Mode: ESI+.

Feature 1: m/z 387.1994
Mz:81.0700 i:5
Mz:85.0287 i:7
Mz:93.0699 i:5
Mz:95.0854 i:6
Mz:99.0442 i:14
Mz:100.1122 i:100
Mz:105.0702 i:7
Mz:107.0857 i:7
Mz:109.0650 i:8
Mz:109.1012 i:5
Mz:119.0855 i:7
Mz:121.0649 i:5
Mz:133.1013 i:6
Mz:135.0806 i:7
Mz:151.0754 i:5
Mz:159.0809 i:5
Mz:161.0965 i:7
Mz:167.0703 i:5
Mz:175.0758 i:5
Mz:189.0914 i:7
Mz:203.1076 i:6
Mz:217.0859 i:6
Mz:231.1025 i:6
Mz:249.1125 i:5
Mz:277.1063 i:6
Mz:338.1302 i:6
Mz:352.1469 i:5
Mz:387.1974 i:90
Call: Fragments with one fitting formula: 135.0806 C9H11O+, 133.1013 C10H13+, 121.0649 C8H9O+, 119.0855 C9H11+, 109.1012 C8H13+, 109.0650 C7H9O+, 107.0857 C8H11+, 105.0702 C8H9+, 100.1122 C6H14N+, 99.0442 C5H7O2+, 95.0854 C7H11+, 85.0287 C4H5O2+. No formula scored well. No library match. It comes off at 414 s.

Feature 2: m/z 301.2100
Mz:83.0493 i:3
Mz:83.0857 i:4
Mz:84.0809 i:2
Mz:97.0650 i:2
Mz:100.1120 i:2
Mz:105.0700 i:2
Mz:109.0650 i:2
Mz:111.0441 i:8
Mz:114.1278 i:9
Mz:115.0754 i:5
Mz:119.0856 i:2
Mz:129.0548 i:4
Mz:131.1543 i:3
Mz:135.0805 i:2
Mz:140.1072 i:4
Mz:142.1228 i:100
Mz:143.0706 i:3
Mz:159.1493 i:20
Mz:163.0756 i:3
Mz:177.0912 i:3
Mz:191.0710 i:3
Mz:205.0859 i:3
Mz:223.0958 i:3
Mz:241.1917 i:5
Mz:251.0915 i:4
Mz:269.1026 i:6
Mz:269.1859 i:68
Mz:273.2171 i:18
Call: Fragments with one fitting formula: 159.1493 C8H19N2O+, 114.1278 C7H16N+. No formula scored well. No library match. It comes off at 318 s.

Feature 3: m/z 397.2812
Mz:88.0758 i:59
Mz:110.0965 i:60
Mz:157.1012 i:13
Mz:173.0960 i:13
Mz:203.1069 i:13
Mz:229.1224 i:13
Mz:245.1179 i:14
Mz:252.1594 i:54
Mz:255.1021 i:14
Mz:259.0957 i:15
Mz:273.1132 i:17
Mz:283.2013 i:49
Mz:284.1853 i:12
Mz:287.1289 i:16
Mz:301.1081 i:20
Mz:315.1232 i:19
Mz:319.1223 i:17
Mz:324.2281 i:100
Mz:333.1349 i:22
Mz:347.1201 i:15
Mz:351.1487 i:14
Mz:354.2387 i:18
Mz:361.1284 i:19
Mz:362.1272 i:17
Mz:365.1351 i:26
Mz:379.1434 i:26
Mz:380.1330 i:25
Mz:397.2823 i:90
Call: Fragments with one fitting formula: 157.1012 C12H13+, 110.0965 C7H12N+, 88.0758 C4H10NO+. No formula scored well. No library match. It comes off at 253 s.

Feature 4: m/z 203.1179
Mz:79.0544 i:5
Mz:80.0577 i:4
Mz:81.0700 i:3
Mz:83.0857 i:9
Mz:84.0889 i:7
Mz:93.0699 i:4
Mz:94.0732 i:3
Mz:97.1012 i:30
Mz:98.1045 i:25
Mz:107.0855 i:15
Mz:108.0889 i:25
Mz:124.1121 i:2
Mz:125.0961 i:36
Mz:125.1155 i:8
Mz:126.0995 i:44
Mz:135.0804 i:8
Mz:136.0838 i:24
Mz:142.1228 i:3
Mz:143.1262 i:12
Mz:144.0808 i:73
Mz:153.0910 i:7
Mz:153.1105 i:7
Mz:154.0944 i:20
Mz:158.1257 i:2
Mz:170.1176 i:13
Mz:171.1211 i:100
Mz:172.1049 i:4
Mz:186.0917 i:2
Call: Ion C12H15N2O+, likely [M+H]+ of C12H14N2O; structure open. Much of the strong signal is not assigned to this ion. It comes off at 333 s.

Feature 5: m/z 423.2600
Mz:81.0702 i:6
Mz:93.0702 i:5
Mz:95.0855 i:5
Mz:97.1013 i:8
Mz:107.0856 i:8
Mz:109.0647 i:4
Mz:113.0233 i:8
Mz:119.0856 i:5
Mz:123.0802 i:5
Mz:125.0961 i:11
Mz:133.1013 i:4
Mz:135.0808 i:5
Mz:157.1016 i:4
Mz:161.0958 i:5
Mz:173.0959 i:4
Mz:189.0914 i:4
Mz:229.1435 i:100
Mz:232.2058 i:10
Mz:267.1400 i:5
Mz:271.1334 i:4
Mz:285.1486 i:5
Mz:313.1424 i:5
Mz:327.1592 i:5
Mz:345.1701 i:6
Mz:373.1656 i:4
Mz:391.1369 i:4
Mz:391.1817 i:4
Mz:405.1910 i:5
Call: Fragments with one fitting formula: 135.0808 C9H11O+, 125.0961 C8H13O+, 119.0856 C9H11+, 113.0233 C5H5O3+, 107.0856 C8H11+, 97.1013 C7H13+, 81.0702 C6H9+. Tentative formulas, best first: C21H35N4O5+, score 0.33. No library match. It comes off at 467 s.

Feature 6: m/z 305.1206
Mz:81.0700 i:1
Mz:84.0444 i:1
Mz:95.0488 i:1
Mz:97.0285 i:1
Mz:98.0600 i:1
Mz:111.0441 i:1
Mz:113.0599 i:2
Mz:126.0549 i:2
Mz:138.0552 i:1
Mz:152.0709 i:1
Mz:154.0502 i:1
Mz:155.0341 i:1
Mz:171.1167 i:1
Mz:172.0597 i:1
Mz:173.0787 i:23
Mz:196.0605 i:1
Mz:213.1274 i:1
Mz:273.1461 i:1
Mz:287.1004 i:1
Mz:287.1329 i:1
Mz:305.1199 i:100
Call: Losses from the precursor: C5H8O4 to 173.0787. Fragments with one fitting formula: 126.0549 C6H8NO2+, 113.0599 C6H9O2+, 84.0444 C4H6NO+. Tentative formulas, best first: C11H22NaO8+, score 0.08. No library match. It comes off at 73 s.

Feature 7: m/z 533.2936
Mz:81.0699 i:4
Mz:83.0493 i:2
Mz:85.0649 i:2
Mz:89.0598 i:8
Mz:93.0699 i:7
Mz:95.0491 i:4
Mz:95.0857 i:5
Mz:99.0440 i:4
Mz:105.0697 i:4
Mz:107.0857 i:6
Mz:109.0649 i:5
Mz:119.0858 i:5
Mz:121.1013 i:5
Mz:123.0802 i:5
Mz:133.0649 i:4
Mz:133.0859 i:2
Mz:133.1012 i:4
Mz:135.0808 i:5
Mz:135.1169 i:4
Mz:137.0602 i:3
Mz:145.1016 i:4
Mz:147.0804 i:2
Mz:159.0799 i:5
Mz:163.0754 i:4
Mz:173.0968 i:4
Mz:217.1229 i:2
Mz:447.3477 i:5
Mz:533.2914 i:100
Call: Best ion formula, uncertain: C24H46NaO11+. The call may need more than this one scan. Estimated probability 0.66. It comes off at 477 s.
Chance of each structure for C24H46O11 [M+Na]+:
CCCCCCCC(=O)OCCOCCOCCOCCOCCOCCOCCOCC(=O)O 16%
CCCCC(CC)C(=O)OCCOCCOCCOCCOCCOCCOCCOCC(=O)O 9%
none of these 75%
Peak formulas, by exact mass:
m/z 81.0699 C6H9+
m/z 83.0493 C5H7O+
m/z 85.0649 C5H9O+
m/z 89.0598 C4H9O2+
m/z 93.0699 C7H9+
m/z 95.0491 C6H7O+
m/z 95.0857 C7H11+
m/z 99.0440 C5H7O2+
m/z 105.0697 C8H9+
m/z 107.0857 C8H11+
m/z 109.0649 C7H9O+
m/z 119.0858 C9H11+
m/z 121.1013 C9H13+
m/z 123.0802 C8H11O+
m/z 133.0649 C9H9O+
m/z 133.0859 C6H13O3+
m/z 133.1012 C10H13+
m/z 135.0808 C9H11O+
m/z 135.1169 C10H15+
m/z 137.0602 C8H9O2+
m/z 145.1016 C11H13+
m/z 147.0804 C10H11O+
m/z 159.0799 C11H11O+
m/z 163.0754 C10H11O2+
m/z 173.0968 C12H13O+
m/z 217.1229 C14H17O2+
m/z 533.2914 C24H46NaO11+ (precursor)

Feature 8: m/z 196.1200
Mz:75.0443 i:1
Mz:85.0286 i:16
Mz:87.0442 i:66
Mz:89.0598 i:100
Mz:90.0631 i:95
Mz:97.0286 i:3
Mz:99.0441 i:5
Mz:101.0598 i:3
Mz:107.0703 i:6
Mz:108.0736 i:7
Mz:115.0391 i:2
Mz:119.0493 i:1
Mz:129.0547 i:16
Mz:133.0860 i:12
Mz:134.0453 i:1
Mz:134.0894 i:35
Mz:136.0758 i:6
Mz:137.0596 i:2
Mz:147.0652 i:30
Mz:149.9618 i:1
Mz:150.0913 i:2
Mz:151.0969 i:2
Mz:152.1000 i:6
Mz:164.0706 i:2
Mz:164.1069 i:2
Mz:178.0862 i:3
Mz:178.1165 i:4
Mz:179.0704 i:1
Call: Fragments with one fitting formula: 136.0758 C8H10NO+, 133.0860 C6H13O3+, 107.0703 C4H11O3+, 89.0598 C4H9O2+. No formula scored well. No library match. It comes off at 103 s.

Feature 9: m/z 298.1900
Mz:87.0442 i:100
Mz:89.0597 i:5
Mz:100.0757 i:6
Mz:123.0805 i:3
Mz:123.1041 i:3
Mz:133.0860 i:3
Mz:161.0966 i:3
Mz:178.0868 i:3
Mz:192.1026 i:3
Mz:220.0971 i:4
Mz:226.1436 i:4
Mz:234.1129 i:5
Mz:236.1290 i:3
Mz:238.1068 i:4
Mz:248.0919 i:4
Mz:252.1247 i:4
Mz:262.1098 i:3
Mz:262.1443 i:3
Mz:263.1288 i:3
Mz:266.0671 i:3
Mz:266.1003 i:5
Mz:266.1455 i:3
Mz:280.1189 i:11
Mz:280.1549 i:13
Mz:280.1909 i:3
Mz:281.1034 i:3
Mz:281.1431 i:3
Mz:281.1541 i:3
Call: Fragments with one fitting formula: 100.0757 C5H10NO+, 87.0442 C4H7O2+. No formula scored well. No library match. It comes off at 222 s.

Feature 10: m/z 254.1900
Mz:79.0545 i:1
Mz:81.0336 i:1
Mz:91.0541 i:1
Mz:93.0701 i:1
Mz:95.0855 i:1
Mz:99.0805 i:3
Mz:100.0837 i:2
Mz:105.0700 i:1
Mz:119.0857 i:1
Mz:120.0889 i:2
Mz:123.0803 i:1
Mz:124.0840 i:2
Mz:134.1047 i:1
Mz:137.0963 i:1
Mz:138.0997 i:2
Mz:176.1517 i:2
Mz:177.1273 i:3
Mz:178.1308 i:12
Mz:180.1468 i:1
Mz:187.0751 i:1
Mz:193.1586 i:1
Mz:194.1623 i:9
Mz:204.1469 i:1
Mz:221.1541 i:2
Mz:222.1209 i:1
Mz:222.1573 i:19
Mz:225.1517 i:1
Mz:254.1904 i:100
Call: Fragments with one fitting formula: 119.0857 C9H11+, 105.0700 C8H9+, 95.0855 C7H11+. No formula scored well. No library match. It comes off at 475 s.

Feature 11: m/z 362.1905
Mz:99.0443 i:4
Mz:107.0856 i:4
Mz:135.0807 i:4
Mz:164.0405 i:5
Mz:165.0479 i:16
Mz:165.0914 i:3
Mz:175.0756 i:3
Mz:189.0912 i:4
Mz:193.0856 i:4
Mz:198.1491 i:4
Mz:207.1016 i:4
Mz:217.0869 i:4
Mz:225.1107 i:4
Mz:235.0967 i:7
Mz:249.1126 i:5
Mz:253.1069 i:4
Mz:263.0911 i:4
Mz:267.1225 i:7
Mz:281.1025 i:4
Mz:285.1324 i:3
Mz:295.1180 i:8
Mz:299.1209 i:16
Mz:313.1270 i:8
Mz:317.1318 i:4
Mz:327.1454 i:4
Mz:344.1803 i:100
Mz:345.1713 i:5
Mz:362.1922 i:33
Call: Best ion formula, uncertain: C19H28N3O2S+. Estimated probability 0.52. It comes off at 383 s.
Peak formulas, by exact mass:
m/z 107.0856 C8H11+
m/z 165.0479 C8H9N2S+
m/z 189.0912 C12H13O2+
m/z 198.1491 C11H20NO2+
m/z 299.1209 C17H19N2OS+
m/z 344.1803 C19H26N3OS+
m/z 362.1922 C19H28N3O2S+ (precursor)

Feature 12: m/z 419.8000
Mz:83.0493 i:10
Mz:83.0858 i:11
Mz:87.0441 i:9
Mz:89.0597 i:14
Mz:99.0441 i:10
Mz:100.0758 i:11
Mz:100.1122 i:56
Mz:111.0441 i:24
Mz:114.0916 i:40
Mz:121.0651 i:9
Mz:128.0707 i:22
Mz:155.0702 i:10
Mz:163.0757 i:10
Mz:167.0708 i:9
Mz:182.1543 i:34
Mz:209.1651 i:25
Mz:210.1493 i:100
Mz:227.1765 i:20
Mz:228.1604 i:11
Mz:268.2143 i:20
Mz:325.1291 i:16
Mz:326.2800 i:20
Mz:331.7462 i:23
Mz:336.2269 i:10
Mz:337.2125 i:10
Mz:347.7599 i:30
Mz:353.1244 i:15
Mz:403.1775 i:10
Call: Fragments with one fitting formula: 167.0708 C9H11O3+, 155.0702 C8H11O3+, 128.0707 C6H10NO2+, 121.0651 C8H9O+, 114.0916 C6H12NO+, 111.0441 C6H7O2+, 100.1122 C6H14N+, 100.0758 C5H10NO+, 99.0441 C5H7O2+, 89.0597 C4H9O2+, 87.0441 C4H7O2+, 83.0858 C6H11+, 83.0493 C5H7O+. No formula scored well. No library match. It comes off at 356 s.

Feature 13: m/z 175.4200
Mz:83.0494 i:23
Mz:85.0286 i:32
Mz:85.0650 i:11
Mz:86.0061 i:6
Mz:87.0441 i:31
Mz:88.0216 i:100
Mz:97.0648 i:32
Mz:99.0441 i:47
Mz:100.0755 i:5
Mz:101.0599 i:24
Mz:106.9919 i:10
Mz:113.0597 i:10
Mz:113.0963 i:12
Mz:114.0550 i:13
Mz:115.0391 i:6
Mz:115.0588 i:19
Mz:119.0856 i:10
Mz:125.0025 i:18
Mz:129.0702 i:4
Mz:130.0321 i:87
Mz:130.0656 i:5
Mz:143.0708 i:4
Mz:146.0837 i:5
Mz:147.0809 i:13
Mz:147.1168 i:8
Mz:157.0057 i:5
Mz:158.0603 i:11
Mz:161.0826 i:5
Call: No formula scored well. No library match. It comes off at 174 s.

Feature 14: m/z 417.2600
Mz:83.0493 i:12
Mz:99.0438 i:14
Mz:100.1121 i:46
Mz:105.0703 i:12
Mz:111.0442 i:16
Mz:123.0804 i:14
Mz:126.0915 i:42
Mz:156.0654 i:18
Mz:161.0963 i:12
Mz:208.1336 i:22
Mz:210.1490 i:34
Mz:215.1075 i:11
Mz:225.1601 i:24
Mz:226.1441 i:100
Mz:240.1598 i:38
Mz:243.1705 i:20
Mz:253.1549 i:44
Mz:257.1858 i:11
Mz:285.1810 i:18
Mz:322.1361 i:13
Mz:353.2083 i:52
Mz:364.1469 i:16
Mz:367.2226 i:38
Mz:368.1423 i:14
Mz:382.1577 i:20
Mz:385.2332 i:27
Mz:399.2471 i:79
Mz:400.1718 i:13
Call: Best ion formula, uncertain: C20H37N2O7+. Estimated probability 0.66. It comes off at 326 s.
Peak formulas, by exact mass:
m/z 83.0493 C5H7O+
m/z 99.0438 C5H7O2+
m/z 100.1121 C6H14N+
m/z 105.0703 C8H9+
m/z 111.0442 C6H7O2+
m/z 123.0804 C8H11O+
m/z 126.0915 C7H12NO+
m/z 156.0654 C7H10NO3+
m/z 161.0963 C11H13O+
m/z 208.1336 C12H18NO2+
m/z 210.1490 C12H20NO2+
m/z 215.1075 C14H15O2+
m/z 225.1601 C12H21N2O2+
m/z 226.1441 C12H20NO3+
m/z 240.1598 C13H22NO3+
m/z 243.1705 C12H23N2O3+
m/z 253.1549 C13H21N2O3+
m/z 257.1858 C13H25N2O3+
m/z 285.1810 C14H25N2O4+
m/z 353.2083 C18H29N2O5+
m/z 367.2226 C19H31N2O5+
m/z 385.2332 C19H33N2O6+

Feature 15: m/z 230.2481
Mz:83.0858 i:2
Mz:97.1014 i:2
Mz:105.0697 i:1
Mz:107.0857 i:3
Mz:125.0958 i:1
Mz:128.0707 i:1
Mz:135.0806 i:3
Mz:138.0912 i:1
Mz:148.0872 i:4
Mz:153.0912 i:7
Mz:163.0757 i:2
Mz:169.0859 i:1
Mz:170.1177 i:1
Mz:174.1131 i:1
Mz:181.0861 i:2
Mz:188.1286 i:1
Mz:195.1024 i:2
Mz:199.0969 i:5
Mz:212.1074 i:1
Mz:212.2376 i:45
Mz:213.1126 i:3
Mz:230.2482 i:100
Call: Ion C14H32NO+, likely [M+H]+ of C14H31NO; structure open. Estimated probability 0.72. It comes off at 364 s.
Chance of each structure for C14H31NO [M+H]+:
12-(dimethylamino)dodecan-6-ol, CCCCCC(O)CCCCCCN(C)C 14%
3-amino-2-methyltridecan-4-ol, CCCCCCCCCC(O)C(N)C(C)C 6%
1-(dimethylamino)dodecan-2-ol, CCCCCCCCCCC(O)CN(C)C 4%
none of these 76%
Peak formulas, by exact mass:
m/z 83.0858 C6H11+
m/z 97.1014 C7H13+
m/z 212.2376 C14H30N+
m/z 230.2482 C14H32NO+ (precursor)

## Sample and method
Source given for the study: environmental samples
MS platform: Q Exactive
Study design: Untargeted LC-MS/MS of solid-phase extracted dissolved organic matter from coral reef waters around Moorea. Samples include reef and mesocosm incubation waters with corals and algae, plus process blanks.
This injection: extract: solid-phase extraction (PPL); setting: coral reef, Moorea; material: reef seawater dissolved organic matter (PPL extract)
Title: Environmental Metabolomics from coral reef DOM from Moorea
